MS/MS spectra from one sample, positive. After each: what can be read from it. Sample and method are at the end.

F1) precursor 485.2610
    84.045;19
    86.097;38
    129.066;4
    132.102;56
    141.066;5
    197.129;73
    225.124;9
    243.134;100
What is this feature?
Ion formula probably C22H37N4O8+. Class: Carboxylic acids and derivatives. RT = 2.0 min.
Peaks: 243.134 C11H19N2O4+; 225.124 C11H17N2O3+; 197.129 C10H17N2O2+; 141.066 C6H9N2O2+; 132.102 C6H14NO2+; 86.097 C5H12N+; 84.045 C4H6NO+

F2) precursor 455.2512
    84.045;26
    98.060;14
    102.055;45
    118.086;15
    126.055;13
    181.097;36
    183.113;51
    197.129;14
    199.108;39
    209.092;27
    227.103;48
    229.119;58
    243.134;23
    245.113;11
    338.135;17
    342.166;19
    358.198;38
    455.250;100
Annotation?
Ion formula probably C21H35N4O7+. This spectrum alone may not be enough to confirm it. RT = 2.0 min.
Peaks: 455.250 precursor; 358.198 C16H28N3O6+ (loss of C5H7NO); 342.166 C15H24N3O6+; 338.135 C15H20N3O6+; 245.113 C10H17N2O5+; 243.134 C11H19N2O4+; 229.119 C10H17N2O4+; 227.103 C10H15N2O4+; 209.092 C10H13N2O3+; 199.108 C9H15N2O3+; 197.129 C10H17N2O2+; 183.113 C9H15N2O2+; 181.097 C9H13N2O2+; 126.055 C6H8NO2+; 118.086 C5H12NO2+; 102.055 C4H8NO2+; 98.060 C5H8NO+; 84.045 C4H6NO+

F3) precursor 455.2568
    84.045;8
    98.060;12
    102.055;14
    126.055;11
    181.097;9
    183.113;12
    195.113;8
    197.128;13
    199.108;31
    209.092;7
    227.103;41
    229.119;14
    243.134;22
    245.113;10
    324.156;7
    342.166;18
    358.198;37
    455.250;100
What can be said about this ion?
Candidate ion formulas, none certain: C23H39N2O5S+ (score 0.16, explains 97%). Low-mass fragments fit 126.055 C6H8NO2+, 102.055 C4H8NO2+, 98.060 C5H8NO+, 84.045 C4H6NO+. Commonly read as 84.045 (glutamate or glutamine fragment), though other structures fit. RT = 2.0 min

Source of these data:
Listed for the study as a whole: Pseudomonas, Bacillus
Acquired on: Q Exactive
Medium: LB
Time: 96 hours
Study: Pseud Bac timecourse
Repository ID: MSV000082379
